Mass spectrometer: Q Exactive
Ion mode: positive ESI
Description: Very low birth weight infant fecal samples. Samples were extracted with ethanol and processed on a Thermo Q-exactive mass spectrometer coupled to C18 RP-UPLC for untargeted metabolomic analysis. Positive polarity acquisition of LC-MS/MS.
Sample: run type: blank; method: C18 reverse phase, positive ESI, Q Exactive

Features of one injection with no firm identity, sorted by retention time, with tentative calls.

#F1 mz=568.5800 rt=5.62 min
57.0341 9 C3H5O+
57.0704 6 C4H9+
59.0495 6 C3H7O+
60.0450 24 C2H6NO+
71.0862 4 C5H11+
87.9298 4
89.0599 6
157.1236 5 C9H17O2+
281.2940 35 C18H37N2+
282.2783 100 C18H36NO+
283.2827 21
299.3056 25 C18H39N2O+
312.3225 6
537.5339 9 C34H69N2O2+ loss of CH5N
Best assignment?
Tentatively N-[2-(hexadecanoylamino)ethyl]heptadecanamide, CCCCCCCCCCCCCCCCC(=O)NCCNC(=O)CCCCCCCCCCCCCCC or a related isomer (C35H70N2O2, [M+NH4]+). Confidence 0.57.
Chance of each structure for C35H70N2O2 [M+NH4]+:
- 57% N-[2-(hexadecanoylamino)ethyl]heptadecanamide, CCCCCCCCCCCCCCCCC(=O)NCCNC(=O)CCCCCCCCCCCCCCC
- 43% something else

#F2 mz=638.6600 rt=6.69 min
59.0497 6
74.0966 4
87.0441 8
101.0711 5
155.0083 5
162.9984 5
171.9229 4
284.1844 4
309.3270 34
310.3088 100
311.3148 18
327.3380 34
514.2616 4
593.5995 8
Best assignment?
Small ions: 101.0711 C4H9N2O+, 87.0441 C4H7O2+, 59.0497 C3H7O+. Formula: undetermined. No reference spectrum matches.

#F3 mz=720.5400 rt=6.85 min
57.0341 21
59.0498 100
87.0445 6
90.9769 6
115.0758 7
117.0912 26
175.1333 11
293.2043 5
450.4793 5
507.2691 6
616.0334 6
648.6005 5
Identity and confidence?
Formula candidates: C42H74NO8+ 0.57. If right, neutral C42H73NO8, [M+H]+. If C42H74NO8+: peaks explained: 175.1333 C9H19O3+, 117.0912 C6H13O2+, 115.0758 C6H11O2+, 87.0445 C4H7O2+, 59.0498 C3H7O+, 57.0341 C3H5O+. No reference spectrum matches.

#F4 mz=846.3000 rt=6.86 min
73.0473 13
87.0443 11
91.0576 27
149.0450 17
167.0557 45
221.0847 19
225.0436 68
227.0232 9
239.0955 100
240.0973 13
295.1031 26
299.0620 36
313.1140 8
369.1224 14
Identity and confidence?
Likely siloxane background ion. Confidence 0.95.

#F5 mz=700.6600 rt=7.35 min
57.0342 5 C3H5O+
59.0497 28 C3H7O+
63.0089 5
64.9777 5
87.0438 8 C4H7O2+
90.9767 7
96.9227 6
102.0805 6
158.9643 8
226.9530 7
700.6580 100 precursor
Identity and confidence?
A weak lead: Cer 44:1;O2, C44H87NO3, [M+Na]+. Another ion of the same compound would help confirm this. Confidence 0.59.

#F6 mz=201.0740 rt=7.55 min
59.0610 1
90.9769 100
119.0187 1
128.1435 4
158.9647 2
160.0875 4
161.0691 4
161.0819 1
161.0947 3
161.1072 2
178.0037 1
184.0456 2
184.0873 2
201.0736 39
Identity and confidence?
Best ion formula, uncertain: C8H10N4NaO+. Another ion of the same compound would help confirm this. Some main peaks are unassigned, so the spectrum may be mixed.
